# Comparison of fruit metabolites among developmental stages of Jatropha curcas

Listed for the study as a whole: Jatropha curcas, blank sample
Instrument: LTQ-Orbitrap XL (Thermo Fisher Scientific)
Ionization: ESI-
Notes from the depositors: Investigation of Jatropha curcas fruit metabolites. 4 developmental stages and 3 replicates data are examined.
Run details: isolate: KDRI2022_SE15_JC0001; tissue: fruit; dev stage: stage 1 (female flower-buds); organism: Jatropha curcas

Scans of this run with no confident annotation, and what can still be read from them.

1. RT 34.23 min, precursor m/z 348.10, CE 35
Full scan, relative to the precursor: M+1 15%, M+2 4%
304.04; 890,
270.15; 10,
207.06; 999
Tentatively Ampicillin, CC1(C)SC2C(NC(=O)C(N)c3ccccc3)C(=O)N2C1C(=O)O or a related isomer (C16H19N3O4S, [M-H]-). A better scan would help confirm this. (p = 0.56).
Chance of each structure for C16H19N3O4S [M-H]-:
Ampicillin, CC1(C)SC2C(NC(=O)C(N)c3ccccc3)C(=O)N2C1C(=O)O (0.56)
CC1(C)SC2CN(NC(=O)Cc3ccccc3)C(=O)N2C1C(=O)O (0.06)
Penicillin T, CC1(C)SC2C(NC(=O)Cc3ccc(N)cc3)C(=O)N2C1C(=O)O (0.06)
cephradine, CC1=C(C(=O)O)N2C(=O)C(NC(=O)C(N)C3=CCC=CC3)C2SC1 (0.04)
not listed (0.28)

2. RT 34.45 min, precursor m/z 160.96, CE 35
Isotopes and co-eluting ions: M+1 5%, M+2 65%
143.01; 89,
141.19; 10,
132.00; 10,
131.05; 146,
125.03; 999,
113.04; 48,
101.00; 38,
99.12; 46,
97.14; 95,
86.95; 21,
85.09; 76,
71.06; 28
Ion formula probably C6H3Cl2O-. Possibly formed in the source.

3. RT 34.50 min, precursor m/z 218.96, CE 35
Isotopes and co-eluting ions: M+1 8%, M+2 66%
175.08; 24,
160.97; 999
Composition C8H5Cl2O3-; not identified further. A better scan would help confirm this.

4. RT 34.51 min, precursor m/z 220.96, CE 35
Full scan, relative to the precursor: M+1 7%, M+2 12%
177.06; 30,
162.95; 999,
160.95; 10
Composition C8H5Cl2O3-; not identified further. What was isolated is the M+2 isotope of that ion.

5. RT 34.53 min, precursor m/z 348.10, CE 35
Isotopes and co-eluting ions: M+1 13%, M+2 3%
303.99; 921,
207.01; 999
Ion formula probably C16H18N3O4S-. A better scan would help confirm this.

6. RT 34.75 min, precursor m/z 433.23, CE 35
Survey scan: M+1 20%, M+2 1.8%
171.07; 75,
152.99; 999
Ion formula probably C21H38O7P-.

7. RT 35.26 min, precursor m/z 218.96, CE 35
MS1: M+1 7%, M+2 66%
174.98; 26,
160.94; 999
Composition C8H5Cl2O3-; not identified further. A better scan would help confirm this.

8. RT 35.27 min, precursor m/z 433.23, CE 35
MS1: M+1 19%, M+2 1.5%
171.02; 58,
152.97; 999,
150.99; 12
Ion formula probably C21H38O7P-. A better scan would help confirm this.
